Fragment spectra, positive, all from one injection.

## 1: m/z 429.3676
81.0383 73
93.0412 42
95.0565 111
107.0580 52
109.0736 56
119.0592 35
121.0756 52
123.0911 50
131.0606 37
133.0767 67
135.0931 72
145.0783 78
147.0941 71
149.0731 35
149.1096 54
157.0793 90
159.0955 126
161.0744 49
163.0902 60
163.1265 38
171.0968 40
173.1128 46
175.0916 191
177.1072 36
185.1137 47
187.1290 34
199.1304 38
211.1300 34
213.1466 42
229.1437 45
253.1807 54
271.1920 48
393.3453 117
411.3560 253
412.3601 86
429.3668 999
Precursor loses H2O to 411.3560, 2 H2O to 393.3453. Low-mass fragments fit 131.0606 C8H7N2+, 121.0756 C7H9N2+. Eluted at 415 s.

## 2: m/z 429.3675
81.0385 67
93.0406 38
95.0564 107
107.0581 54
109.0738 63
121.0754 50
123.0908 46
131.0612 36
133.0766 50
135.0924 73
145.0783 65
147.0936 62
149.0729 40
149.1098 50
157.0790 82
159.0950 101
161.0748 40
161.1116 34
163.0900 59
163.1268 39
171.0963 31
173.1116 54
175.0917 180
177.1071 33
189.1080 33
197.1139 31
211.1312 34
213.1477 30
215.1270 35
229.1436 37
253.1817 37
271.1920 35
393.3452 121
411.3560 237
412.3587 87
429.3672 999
Precursor loses H2O to 411.3560, 2 H2O to 393.3452. Eluted at 416 s.

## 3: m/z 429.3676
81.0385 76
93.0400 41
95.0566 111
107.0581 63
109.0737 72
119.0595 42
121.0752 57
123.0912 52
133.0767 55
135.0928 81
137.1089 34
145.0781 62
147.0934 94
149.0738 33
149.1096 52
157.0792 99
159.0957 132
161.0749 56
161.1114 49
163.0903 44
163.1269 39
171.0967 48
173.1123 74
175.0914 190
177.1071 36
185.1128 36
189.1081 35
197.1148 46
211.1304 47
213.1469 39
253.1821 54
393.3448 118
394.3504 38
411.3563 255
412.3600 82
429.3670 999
Precursor loses H2O to 411.3563, 2 H2O to 393.3448. Low-mass fragments fit 123.0912 C7H11N2+. Eluted at 418 s.

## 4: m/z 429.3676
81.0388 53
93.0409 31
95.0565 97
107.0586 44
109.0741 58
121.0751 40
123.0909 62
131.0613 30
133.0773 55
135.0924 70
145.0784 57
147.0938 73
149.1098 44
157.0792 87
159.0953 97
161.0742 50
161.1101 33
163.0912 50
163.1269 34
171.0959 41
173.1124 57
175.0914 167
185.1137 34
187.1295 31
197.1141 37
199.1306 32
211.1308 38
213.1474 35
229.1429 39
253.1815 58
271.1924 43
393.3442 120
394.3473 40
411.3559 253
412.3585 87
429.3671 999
Precursor loses H2O to 411.3559. Eluted at 420 s.

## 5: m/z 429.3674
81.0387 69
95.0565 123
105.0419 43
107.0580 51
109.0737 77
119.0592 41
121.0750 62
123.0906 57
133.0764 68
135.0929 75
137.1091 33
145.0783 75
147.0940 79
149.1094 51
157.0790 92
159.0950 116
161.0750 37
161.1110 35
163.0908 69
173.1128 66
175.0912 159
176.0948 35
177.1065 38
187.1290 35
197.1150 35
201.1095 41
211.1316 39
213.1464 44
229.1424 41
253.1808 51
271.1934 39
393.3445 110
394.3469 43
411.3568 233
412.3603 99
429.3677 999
Precursor loses H2O to 411.3568, 2 H2O to 393.3445. Low-mass fragments fit 133.0764 C8H9N2+. Eluted at 421 s.

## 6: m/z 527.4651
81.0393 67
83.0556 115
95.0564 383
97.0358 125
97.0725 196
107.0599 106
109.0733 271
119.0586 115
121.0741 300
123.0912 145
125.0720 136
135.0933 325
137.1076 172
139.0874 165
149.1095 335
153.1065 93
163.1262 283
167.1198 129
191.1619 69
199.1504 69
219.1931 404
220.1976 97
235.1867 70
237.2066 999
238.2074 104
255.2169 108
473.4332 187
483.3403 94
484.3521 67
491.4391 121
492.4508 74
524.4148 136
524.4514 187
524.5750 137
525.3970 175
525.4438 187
Precursor loses 3 H2O to 473.4332. Low-mass fragments fit 137.1076 C8H13N2+, 123.0912 C7H11N2+, 107.0599 C6H7N2+. Eluted at 422 s.

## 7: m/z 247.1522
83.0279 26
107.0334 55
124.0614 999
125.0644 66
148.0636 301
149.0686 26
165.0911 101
Low-mass fragments fit 107.0334 C3H7O4+. Eluted at 422 s.

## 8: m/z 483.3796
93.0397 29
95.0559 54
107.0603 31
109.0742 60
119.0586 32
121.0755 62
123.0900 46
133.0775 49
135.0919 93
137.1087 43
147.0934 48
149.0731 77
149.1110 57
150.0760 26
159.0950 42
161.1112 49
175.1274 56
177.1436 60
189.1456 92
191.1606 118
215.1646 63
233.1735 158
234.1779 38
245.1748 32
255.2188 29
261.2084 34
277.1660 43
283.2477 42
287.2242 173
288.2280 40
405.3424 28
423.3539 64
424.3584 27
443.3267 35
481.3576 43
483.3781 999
Low-mass fragments fit 135.0919 C8H11N2+, 107.0603 C6H7N2+. Eluted at 423 s.

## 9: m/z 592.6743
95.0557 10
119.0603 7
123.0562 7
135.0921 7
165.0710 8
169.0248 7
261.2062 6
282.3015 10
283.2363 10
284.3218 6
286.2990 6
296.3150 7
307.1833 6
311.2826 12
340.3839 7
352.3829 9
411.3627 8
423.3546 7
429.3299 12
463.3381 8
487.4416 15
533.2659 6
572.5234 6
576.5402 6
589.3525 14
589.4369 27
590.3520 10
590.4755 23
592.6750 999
Low-mass fragments fit 169.0248 C6H5N2O4+, 135.0921 C8H11N2+, 119.0603 C7H7N2+. Eluted at 441 s.

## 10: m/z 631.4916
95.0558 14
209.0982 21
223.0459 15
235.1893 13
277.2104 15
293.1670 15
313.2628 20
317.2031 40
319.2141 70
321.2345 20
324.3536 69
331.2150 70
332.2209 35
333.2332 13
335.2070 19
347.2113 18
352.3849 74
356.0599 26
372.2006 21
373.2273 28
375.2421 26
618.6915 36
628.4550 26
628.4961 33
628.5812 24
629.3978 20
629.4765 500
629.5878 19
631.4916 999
Ion formula probably C37H68NaO6+. This spectrum alone may not be enough to confirm it. Eluted at 449 s.

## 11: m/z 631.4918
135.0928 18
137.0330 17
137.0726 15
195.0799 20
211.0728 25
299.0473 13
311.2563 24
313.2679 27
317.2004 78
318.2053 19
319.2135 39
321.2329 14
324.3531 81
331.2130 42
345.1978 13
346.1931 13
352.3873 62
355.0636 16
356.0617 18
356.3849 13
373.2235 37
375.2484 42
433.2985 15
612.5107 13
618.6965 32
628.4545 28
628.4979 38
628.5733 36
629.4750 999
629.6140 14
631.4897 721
Ion formula probably C37H68NaO6+. This spectrum alone may not be enough to confirm it. Eluted at 451 s.

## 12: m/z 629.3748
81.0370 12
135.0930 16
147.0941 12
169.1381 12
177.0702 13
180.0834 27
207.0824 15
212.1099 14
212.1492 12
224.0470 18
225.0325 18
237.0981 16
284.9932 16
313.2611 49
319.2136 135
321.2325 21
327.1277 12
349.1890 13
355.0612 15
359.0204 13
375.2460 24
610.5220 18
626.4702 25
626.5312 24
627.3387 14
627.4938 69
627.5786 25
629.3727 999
Ion formula probably C38H55NaO4P+. Another ion of the same compound would help confirm this. Eluted at 464 s.

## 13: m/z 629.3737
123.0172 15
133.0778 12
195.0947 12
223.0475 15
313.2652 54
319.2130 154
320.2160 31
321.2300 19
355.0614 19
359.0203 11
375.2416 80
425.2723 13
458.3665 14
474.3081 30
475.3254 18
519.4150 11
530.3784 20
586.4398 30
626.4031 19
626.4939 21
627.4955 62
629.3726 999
Ion formula probably C38H55NaO4P+. Another ion of the same compound would help confirm this. Eluted at 467 s.

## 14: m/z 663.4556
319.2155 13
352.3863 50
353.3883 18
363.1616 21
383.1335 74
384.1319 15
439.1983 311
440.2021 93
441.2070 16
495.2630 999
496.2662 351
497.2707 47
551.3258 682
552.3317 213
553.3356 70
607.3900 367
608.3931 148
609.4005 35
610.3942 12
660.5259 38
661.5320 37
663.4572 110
The ion is C42H64O4P+. This scan alone may not settle the call. Eluted at 496 s.

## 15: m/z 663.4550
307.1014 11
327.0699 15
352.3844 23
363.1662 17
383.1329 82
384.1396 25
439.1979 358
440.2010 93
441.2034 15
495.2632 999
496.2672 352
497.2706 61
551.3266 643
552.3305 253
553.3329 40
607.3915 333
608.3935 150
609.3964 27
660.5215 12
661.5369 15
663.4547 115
The ion is C42H64O4P+. This scan alone may not settle the call. Eluted at 497 s.

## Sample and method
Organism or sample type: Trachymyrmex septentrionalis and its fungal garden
Acquired on: impact HD
Sample metadata: material: fungus garden; extract: dichloromethane:methanol 2:1; latitude and longitude as deposited: 34.59 N, 78.45 W
Project: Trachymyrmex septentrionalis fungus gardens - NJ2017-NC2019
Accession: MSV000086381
